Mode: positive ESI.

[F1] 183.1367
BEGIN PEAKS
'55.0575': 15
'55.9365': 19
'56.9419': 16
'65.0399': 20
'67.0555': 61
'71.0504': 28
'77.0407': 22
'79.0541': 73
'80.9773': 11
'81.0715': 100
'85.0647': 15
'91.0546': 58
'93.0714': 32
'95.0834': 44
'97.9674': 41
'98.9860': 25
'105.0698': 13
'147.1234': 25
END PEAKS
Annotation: Fragments with one fitting formula: 79.0541 C6H7+. It comes off at 242 s.

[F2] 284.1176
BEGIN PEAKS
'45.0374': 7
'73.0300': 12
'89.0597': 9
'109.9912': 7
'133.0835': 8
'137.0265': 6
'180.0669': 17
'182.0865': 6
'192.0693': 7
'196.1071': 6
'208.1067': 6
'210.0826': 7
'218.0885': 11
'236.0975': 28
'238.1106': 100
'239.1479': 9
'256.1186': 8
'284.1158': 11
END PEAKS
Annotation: Fragments with one fitting formula: 89.0597 C4H9O2+. It comes off at 243 s.

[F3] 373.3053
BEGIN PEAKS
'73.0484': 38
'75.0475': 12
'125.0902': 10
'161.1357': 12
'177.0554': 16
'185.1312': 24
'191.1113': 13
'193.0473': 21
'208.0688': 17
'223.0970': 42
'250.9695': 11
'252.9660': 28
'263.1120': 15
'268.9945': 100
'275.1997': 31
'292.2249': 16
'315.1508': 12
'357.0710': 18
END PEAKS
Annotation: No annotation. It comes off at 244 s.

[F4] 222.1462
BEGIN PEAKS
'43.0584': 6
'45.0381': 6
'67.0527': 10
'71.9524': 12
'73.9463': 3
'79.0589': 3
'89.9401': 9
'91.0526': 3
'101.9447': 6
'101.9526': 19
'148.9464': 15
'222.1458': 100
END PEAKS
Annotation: Composition C11H21NNaO2+; not identified further. Another ion of the same compound would help confirm this. It comes off at 245 s.

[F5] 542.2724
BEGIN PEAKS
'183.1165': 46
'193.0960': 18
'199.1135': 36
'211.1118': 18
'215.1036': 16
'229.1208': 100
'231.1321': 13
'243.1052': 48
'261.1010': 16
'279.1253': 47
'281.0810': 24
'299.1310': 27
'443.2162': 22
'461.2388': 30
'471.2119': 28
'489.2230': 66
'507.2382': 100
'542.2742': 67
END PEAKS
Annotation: Composition C30H40NO8+; not identified further. A better scan would help confirm this. It comes off at 246 s.
Peaks: m/z 542.2742 precursor | m/z 507.2382 C30H35O7+ | m/z 281.0810 C17H13O4+ | m/z 229.1208 C15H17O2+ | m/z 211.1118 C15H15O+ | m/z 199.1135 C14H15O+ | m/z 183.1165 C14H15+

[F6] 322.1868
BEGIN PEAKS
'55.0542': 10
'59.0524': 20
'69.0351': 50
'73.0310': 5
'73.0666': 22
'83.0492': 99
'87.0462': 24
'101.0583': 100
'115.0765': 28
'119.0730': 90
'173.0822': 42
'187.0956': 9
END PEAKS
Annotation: Composition C14H28NO7+; not identified further. Class: Carboxylic acids and derivatives. It comes off at 251 s.
Peaks: m/z 187.0956 C9H15O4+ | m/z 173.0822 C8H13O4+ | m/z 115.0765 C6H11O2+ | m/z 83.0492 C5H7O+ | m/z 55.0542 C4H7+

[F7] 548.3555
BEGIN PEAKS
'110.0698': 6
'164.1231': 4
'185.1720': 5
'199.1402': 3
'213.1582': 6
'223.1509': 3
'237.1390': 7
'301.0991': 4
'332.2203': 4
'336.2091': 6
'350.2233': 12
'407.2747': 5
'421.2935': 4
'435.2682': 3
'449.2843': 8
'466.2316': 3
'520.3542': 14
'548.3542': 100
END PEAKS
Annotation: Tentative composition C27H46N7O5+. A better scan would help confirm this. It comes off at 253 s.
Peaks: m/z 548.3542 precursor | m/z 449.2843 C22H37N6O4+ | m/z 435.2682 C21H35N6O4+ | m/z 407.2747 C20H35N6O3+ | m/z 237.1390 C16H17N2+ | m/z 223.1509 C6H19N6O3+

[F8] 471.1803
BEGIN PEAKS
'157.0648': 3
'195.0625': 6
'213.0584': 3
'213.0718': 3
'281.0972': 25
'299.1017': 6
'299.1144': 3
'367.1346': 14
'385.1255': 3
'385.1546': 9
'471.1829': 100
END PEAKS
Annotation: Composition C20H32NaO11+; not identified further. It comes off at 254 s.

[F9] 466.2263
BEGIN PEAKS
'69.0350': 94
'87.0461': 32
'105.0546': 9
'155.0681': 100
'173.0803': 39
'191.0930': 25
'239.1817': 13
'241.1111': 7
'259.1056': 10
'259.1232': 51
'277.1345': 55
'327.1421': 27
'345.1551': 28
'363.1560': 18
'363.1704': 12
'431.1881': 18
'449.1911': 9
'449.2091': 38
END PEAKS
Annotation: Tentative composition C20H36NO11+. A better scan would help confirm this. Much of the strong signal is not assigned to this ion. It comes off at 255 s.

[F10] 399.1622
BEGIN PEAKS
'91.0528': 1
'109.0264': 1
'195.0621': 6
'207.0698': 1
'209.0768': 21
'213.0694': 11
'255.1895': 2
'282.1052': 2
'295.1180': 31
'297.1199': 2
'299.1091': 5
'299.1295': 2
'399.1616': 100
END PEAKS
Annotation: Tentative composition C17H28NaO9+. It comes off at 255 s.
Peaks: m/z 399.1616 precursor | m/z 299.1091 C12H20NaO7+ | m/z 195.0621 C8H12NaO4+

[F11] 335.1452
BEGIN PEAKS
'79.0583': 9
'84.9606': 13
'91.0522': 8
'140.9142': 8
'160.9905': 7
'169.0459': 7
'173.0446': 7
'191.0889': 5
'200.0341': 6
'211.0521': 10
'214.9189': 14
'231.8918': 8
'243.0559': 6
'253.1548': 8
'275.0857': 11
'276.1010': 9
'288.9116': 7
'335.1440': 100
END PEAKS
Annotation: No annotation. It comes off at 256 s.

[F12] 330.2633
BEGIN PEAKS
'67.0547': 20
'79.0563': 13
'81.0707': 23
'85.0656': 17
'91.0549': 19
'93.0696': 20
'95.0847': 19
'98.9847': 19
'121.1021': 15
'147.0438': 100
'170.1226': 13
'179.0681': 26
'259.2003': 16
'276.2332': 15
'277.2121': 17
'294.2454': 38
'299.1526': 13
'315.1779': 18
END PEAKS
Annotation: Composition C18H36NO4+; not identified further. It comes off at 257 s.

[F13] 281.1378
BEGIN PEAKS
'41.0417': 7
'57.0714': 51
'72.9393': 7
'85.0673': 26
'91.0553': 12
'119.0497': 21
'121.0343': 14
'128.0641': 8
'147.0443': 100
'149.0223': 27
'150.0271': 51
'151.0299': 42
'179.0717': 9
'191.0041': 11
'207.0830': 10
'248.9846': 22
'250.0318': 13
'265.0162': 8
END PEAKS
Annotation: Likely formula C15H20O5 ([M+H]+, ion C15H21O5+). Much of the strong signal is not assigned to this ion. It comes off at 258 s.

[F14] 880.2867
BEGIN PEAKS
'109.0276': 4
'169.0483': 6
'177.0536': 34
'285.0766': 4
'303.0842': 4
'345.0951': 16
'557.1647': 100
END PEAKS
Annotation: [M+NH4]+ of C40H46O21; a weak lead is COc1cc(C=CC(=O)OCC2OC(COC(C)=O)(OC3OC(COC(C)=O)C(OC(C)=O)C(O)C3OC(C)=O)C(OC(=O)C=Cc3ccc(O)c(OC)c3)C2O)ccc1O or something close to it. Class: Carboxylic acids and derivatives. It comes off at 260 s.
Candidates for C40H46O21 [M+NH4]+, with the chance of each: COc1cc(C=CC(=O)OCC2OC(COC(C)=O)(OC3OC(COC(C)=O)C(OC(C)=O)C(O)C3OC(C)=O)C(OC(=O)C=Cc3ccc(O)c(OC)c3)C2O)ccc1O: 0.54 | COc1cc(C=CC(=O)OCC2OC(COC(C)=O)(OC3OC(COC(C)=O)C(O)C(OC(C)=O)C3OC(C)=O)C(OC(=O)C=Cc3ccc(O)c(OC)c3)C2O)ccc1O: 0.17 | COc1cc(C=CC(=O)OCC2OC(COC(C)=O)(OC3OC(COC(C)=O)C(OC(C)=O)C(OC(C)=O)C3O)C(OC(=O)C=Cc3ccc(O)c(OC)c3)C2O)ccc1O: 0.16 | none of these: 0.13
Peaks: m/z 557.1647 C28H29O12+ | m/z 345.0951 C18H17O7+ | m/z 303.0842 C16H15O6+ | m/z 285.0766 C16H13O5+ | m/z 177.0536 C10H9O3+ | m/z 169.0483 C8H9O4+

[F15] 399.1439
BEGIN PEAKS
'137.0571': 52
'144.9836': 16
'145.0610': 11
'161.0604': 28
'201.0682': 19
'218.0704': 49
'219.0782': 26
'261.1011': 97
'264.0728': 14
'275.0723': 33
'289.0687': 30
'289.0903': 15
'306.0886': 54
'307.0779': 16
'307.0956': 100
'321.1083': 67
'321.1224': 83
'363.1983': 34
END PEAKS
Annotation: Composition C22H23O7+; not identified further. A better scan would help confirm this. Much of the strong signal is not assigned to this ion. It comes off at 261 s.

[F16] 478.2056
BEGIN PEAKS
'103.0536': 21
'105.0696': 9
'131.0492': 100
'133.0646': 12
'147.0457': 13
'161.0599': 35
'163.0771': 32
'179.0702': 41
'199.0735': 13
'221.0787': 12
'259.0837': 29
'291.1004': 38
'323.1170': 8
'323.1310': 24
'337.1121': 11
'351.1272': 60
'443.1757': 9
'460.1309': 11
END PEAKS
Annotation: Tentative composition C24H32NO9+. Another ion of the same compound would help confirm this. It comes off at 264 s.
Peaks: m/z 179.0702 C10H11O3+ | m/z 161.0599 C10H9O2+ | m/z 133.0646 C9H9O+ | m/z 131.0492 C9H7O+ | m/z 105.0696 C8H9+ | m/z 103.0536 C8H7+

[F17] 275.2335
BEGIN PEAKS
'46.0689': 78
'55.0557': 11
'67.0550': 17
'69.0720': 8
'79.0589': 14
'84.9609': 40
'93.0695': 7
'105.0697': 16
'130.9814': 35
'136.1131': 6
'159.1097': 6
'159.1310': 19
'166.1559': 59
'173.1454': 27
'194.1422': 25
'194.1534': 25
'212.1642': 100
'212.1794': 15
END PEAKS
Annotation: Fragments with one fitting formula: 67.0550 C5H7+. It comes off at 265 s.

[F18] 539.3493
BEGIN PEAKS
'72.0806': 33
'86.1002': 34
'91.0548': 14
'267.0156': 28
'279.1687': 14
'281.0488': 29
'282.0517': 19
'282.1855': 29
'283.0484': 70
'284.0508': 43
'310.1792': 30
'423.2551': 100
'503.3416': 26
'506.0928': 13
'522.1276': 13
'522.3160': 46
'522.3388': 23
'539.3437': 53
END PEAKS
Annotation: Fragments with one fitting formula: 91.0548 C7H7+, 72.0806 C4H10N+. It comes off at 266 s.

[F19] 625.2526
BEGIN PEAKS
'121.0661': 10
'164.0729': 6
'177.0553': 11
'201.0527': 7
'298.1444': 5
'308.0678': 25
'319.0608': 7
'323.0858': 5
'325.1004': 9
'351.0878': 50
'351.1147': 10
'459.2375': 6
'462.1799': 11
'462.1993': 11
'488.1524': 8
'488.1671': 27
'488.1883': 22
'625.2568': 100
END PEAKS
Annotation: Likely formula C36H36N2O8 ([M+H]+, ion C36H37N2O8+). It comes off at 266 s.
Candidates for C36H36N2O8 [M+H]+, with the chance of each: Grossamide or its isomer, COc1cc(C2Oc3c(OC)cc(C=CC(=O)NCCc4ccc(O)cc4)cc3C2C(=O)NCCc2ccc(O)cc2)ccc1O: 0.17 | COc1cc(C=C(Oc2ccc(C=CC(=O)NCCc3ccc(O)cc3)cc2OC)C(=O)NCCc2ccc(O)cc2)ccc1O: 0.16 | COc1cc(C=C(C(=O)NCCc2ccc(O)cc2)C(=Cc2ccc(O)c(OC)c2)C(=O)NCCc2ccc(O)cc2)ccc1O: 0.14 | Cannabisin D, COc1cc(C2c3cc(O)c(OC)cc3C=C(C(=O)NCCc3ccc(O)cc3)C2C(=O)NCCc2ccc(O)cc2)ccc1O: 0.04 | COc1ccc(C=C(Oc2ccc(C=CC(=O)NCCc3ccc(O)cc3)cc2OC)C(=O)NCCc2ccc(O)cc2)cc1O: 0.04 | none of these: 0.45
Peaks: m/z 625.2568 precursor | m/z 488.1883 C32H26NO4+ | m/z 488.1671 C28H26NO7+ | m/z 351.1147 C23H15N2O2+ | m/z 351.0878 C20H15O6+ | m/z 319.0608 C19H11O5+ | m/z 298.1444 C18H20NO3+ | m/z 177.0553 C10H9O3+ | m/z 121.0661 C8H9O+

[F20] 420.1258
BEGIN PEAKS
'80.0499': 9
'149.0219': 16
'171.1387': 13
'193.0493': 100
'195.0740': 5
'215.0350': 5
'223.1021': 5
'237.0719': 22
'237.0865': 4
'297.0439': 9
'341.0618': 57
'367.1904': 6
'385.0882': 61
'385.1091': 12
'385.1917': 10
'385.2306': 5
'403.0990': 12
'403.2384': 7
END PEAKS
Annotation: Precursor loses NH3 to 403.0990, H2O + NH3 to 385.0882. Fragments with one fitting formula: 80.0499 C5H6N+. Candidate ion formulas, none certain: C15H22N3O11+, score 0.50. It comes off at 269 s.

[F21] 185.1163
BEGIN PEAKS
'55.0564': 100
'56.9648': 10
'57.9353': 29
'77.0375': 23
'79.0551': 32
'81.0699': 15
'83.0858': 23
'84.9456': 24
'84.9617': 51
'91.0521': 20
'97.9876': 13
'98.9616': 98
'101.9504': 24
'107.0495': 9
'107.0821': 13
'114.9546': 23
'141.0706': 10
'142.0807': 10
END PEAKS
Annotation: Tentative composition C10H17O3+. A better scan would help confirm this. Much of the strong signal is not assigned to this ion. It comes off at 270 s.

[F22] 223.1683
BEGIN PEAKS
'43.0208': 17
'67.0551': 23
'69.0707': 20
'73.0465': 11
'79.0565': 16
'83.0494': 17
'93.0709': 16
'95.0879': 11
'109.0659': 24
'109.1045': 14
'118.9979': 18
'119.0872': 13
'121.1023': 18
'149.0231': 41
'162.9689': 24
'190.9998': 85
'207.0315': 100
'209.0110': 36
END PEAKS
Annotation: Likely formula C14H22O2 ([M+H]+, ion C14H23O2+). Much of the strong signal is not assigned to this ion. It comes off at 271 s.

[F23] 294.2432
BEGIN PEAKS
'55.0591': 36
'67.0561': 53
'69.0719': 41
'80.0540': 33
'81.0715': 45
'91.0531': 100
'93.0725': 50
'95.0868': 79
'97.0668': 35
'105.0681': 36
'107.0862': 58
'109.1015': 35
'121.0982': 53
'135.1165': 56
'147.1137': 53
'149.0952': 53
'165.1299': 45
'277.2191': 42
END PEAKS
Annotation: Composition C18H32NO2+; not identified further. Much of the strong signal is not assigned to this ion. It comes off at 272 s.

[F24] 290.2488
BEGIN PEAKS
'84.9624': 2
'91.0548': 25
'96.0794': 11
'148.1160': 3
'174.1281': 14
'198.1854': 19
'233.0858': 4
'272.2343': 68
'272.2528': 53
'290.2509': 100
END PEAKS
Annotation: Tentative composition C19H32NO+. It comes off at 274 s.

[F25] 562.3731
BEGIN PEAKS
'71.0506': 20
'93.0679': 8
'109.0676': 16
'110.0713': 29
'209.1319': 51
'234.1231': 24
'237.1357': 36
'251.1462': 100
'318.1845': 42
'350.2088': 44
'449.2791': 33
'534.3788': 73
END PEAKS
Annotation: Tentative composition C28H48N7O5+. A better scan would help confirm this. It comes off at 274 s.
Peaks: m/z 534.3788 C27H48N7O4+ | m/z 350.2088 C18H28N3O4+ | m/z 251.1462 C7H19N6O4+ | m/z 237.1357 C11H17N4O2+ | m/z 234.1231 C12H16N3O2+ | m/z 209.1319 C16H17+ | m/z 110.0713 C5H8N3+ | m/z 71.0506 C4H7O+

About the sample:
Acquired on: TripleTOF 5600
Method: positive mode, TripleTOF 5600
Run type: pooled QC
Study: Nitrogen deposition soil samples
